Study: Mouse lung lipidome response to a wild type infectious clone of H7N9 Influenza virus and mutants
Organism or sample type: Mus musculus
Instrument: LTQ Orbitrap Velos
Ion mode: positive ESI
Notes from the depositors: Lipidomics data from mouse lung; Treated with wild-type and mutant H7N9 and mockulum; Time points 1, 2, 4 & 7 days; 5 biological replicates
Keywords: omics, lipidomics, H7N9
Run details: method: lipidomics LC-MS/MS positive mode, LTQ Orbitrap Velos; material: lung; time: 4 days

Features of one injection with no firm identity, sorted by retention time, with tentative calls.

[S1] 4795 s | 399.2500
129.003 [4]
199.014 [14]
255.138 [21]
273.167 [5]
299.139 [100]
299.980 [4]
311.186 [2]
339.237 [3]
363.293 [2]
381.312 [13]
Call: Ion formula C18H40O7P+; adduct and structure open. A better scan would help confirm this. Much of the strong signal is not assigned to this ion.

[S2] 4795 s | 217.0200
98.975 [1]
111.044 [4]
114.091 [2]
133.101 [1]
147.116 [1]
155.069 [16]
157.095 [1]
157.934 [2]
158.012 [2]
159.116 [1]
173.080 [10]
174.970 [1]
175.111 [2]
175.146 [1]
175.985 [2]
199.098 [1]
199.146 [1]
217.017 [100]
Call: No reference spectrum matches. Formula: undetermined.

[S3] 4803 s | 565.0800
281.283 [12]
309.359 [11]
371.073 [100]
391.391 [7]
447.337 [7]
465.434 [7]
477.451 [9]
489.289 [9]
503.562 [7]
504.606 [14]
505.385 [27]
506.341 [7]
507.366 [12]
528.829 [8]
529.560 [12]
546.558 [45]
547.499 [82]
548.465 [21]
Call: Tentatively dTDP-D-glucose, Cc1cn(C2CC(O)C(COP(=O)(O)OP(=O)(O)OC3OC(CO)C(O)C(O)C3O)O2)c(=O)[nH]c1=O or a related isomer (C16H26N2O16P2, [M+H]+).

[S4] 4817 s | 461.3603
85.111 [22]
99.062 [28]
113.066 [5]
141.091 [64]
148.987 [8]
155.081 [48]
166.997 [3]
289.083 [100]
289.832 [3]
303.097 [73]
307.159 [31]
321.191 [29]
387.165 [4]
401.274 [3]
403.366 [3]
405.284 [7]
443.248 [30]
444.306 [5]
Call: Ion formula C29H49O4+; adduct and structure open. A better scan would help confirm this. Much of the strong signal is not assigned to this ion.

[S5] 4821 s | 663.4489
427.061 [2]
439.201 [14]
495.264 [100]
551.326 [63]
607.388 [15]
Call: Likely Tris(2,4-di-tert-butylphenyl)phosphate, CC(C)(C)c1ccc(OP(=O)(Oc2ccc(C(C)(C)C)cc2C(C)(C)C)Oc2ccc(C(C)(C)C)cc2C(C)(C)C)c(C(C)(C)C)c1 (C42H63O4P, [M+H]+). Class: Organic phosphoric acids and derivatives.
Peaks: m/z 439.201 C26H32O4P+; m/z 495.264 C30H40O4P+ (loss of C12H24); m/z 551.326 C34H48O4P+ (loss of C8H16); m/z 607.388 C38H56O4P+ (loss of C4H8)
Structure candidates for C42H63O4P [M+H]+, most likely first: 0.80 Tris(2,4-di-tert-butylphenyl)phosphate, CC(C)(C)c1ccc(OP(=O)(Oc2ccc(C(C)(C)C)cc2C(C)(C)C)Oc2ccc(C(C)(C)C)cc2C(C)(C)C)c(C(C)(C)C)c1; 0.04 tris(3,5-ditert-butylphenyl) phosphate, CC(C)(C)c1cc(OP(=O)(Oc2cc(C(C)(C)C)cc(C(C)(C)C)c2)Oc2cc(C(C)(C)C)cc(C(C)(C)C)c2)cc(C(C)(C)C)c1; 0.16 not listed

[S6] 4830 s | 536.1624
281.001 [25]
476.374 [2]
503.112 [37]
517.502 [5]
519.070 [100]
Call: Likely siloxane background ion. A better scan would help confirm this.

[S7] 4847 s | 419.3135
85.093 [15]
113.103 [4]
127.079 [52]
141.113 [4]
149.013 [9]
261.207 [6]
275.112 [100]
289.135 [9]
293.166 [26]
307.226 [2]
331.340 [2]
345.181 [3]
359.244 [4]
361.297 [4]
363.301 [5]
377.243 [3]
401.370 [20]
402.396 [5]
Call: Ion formula C26H43O4+; adduct and structure open. A better scan would help confirm this. Much of the strong signal is not assigned to this ion.

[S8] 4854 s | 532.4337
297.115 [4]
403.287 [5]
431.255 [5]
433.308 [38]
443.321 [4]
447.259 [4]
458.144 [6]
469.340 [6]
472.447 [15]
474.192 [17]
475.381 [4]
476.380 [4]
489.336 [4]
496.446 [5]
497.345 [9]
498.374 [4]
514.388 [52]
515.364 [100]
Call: Best ion formula, uncertain: C33H58NO4+. A better scan would help confirm this. Much of the strong signal is not assigned to this ion.

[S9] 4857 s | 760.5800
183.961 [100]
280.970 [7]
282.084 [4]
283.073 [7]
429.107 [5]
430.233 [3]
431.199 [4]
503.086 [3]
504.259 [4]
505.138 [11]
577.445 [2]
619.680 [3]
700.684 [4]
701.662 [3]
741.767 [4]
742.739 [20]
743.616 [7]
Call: Best ion formula, uncertain: C42H83NO8P+. A better scan would help confirm this. Much of the strong signal is not assigned to this ion.

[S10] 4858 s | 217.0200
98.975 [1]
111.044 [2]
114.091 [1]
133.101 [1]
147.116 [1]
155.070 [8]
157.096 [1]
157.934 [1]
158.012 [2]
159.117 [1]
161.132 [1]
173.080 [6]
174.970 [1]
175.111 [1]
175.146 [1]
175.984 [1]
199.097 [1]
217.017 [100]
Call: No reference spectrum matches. Formula: undetermined.

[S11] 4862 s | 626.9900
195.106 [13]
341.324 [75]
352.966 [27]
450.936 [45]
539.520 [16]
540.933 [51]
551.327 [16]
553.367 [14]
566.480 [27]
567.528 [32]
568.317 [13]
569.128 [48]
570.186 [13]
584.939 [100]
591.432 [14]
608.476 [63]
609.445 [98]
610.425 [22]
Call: Likely inorganic or metal-containing ion. A better scan would help confirm this.

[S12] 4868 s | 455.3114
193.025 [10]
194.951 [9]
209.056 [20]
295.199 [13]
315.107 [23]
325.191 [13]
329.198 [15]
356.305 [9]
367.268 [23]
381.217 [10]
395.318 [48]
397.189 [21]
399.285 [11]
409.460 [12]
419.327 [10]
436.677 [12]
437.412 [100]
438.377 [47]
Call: Best ion formula, uncertain: C27H44NaO4+. A better scan would help confirm this.

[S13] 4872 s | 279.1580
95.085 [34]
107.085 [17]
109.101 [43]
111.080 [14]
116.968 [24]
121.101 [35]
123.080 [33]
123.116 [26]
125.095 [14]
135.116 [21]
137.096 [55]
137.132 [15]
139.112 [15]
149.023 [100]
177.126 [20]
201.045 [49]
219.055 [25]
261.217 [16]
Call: C16H23O4+; most likely C16H22O4 as [M+H]+. No structure assigned. Class: Benzene and substituted derivatives.
Peaks: m/z 95.085 C7H11+ (loss of C9H12O4); m/z 107.085 C8H11+ (loss of C8H12O4); m/z 109.101 C8H13+ (loss of C8H10O4); m/z 111.080 C7H11O+ (loss of C9H12O3); m/z 121.101 C9H13+ (loss of C7H10O4); m/z 123.080 C8H11O+ (loss of C8H12O3); m/z 123.116 C9H15+ (loss of C7H8O4); m/z 125.095 C8H13O+ (loss of C8H10O3); m/z 135.116 C10H15+ (loss of C6H8O4); m/z 137.096 C9H13O+ (loss of C7H10O3); m/z 137.132 C10H17+ (loss of C6H6O4); m/z 139.112 C9H15O+ (loss of C7H8O3); m/z 149.023 C8H5O3+ (loss of C8H18O); m/z 177.126 C12H17O+ (loss of C4H6O3)
Structure candidates for C16H22O4 [M+H]+, most likely first: 0.20 Dibutyl phthalate, CCCCOC(=O)c1ccccc1C(=O)OCCCC; 0.05 Diisobutyl phthalate, CC(C)COC(=O)c1ccccc1C(=O)OCC(C)C; 0.75 not listed

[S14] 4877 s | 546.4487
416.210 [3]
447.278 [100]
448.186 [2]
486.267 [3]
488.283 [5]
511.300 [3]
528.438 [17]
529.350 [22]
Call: Best ion formula, uncertain: C34H60NO4+. A better scan would help confirm this. Much of the strong signal is not assigned to this ion.

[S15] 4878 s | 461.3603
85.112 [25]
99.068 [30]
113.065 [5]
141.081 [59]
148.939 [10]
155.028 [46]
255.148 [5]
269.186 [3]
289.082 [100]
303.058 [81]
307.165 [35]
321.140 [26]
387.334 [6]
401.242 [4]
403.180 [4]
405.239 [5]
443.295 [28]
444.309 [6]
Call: Ion formula C29H49O4+; adduct and structure open. A better scan would help confirm this. Much of the strong signal is not assigned to this ion.

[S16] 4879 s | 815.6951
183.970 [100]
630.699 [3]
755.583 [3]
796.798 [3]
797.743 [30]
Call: Best ion formula, uncertain: C47H96N2O6P+. Much of the strong signal is not assigned to this ion.

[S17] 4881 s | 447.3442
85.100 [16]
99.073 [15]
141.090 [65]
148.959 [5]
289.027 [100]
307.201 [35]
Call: Best ion formula, uncertain: C28H47O4+. Much of the strong signal is not assigned to this ion.

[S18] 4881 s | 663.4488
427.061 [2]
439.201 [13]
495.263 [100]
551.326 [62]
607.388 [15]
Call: Likely Tris(2,4-di-tert-butylphenyl)phosphate, CC(C)(C)c1ccc(OP(=O)(Oc2ccc(C(C)(C)C)cc2C(C)(C)C)Oc2ccc(C(C)(C)C)cc2C(C)(C)C)c(C(C)(C)C)c1 (C42H63O4P, [M+H]+). Class: Organic phosphoric acids and derivatives.
Peaks: m/z 439.201 C26H32O4P+; m/z 495.263 C30H40O4P+ (loss of C12H24); m/z 551.326 C34H48O4P+ (loss of C8H16); m/z 607.388 C38H56O4P+ (loss of C4H8)
Structure candidates for C42H63O4P [M+H]+, most likely first: 0.80 Tris(2,4-di-tert-butylphenyl)phosphate, CC(C)(C)c1ccc(OP(=O)(Oc2ccc(C(C)(C)C)cc2C(C)(C)C)Oc2ccc(C(C)(C)C)cc2C(C)(C)C)c(C(C)(C)C)c1; 0.04 tris(3,5-ditert-butylphenyl) phosphate, CC(C)(C)c1cc(OP(=O)(Oc2cc(C(C)(C)C)cc(C(C)(C)C)c2)Oc2cc(C(C)(C)C)cc(C(C)(C)C)c2)cc(C(C)(C)C)c1; 0.16 not listed

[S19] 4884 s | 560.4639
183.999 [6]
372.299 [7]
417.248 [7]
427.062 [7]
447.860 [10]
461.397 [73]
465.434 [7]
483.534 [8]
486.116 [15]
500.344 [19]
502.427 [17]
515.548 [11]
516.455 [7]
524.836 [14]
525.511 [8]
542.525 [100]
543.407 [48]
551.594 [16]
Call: Ion formula C35H62NO4+; adduct and structure open. A better scan would help confirm this.

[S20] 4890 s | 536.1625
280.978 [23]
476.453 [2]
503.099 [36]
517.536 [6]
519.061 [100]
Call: Likely siloxane background ion. A better scan would help confirm this.

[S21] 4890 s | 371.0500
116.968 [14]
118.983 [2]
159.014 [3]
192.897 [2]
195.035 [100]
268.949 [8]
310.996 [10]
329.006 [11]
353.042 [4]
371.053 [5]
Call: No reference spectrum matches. Candidate ion formulas, none certain: C15H16FN2O4S2+ (score 0.36, explains 96%).

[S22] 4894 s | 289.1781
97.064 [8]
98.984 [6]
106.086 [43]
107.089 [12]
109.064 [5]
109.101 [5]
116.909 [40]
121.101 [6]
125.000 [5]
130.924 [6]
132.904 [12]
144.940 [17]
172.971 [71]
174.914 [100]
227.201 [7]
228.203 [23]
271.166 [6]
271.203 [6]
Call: Best ion formula, uncertain: C18H25O3+. The call may need more than this one scan. Much of the strong signal is not assigned to this ion.

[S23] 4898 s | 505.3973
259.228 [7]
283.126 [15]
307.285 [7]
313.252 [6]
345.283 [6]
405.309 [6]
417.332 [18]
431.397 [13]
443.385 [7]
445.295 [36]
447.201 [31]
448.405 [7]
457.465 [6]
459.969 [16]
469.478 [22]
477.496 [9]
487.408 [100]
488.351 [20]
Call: Best ion formula, uncertain: C30H53N2O4+. A better scan would help confirm this. Much of the strong signal is not assigned to this ion.

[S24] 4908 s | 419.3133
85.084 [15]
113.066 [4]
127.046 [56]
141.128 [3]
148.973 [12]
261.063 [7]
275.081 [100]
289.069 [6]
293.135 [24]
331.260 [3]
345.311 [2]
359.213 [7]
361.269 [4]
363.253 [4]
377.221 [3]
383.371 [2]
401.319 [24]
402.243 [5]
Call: Best ion formula, uncertain: C26H43O4+. Much of the strong signal is not assigned to this ion.

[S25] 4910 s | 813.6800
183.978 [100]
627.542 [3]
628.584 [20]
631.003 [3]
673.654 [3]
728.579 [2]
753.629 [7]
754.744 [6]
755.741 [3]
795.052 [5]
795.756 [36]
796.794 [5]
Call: Best ion formula, uncertain: C47H94N2O6P+.
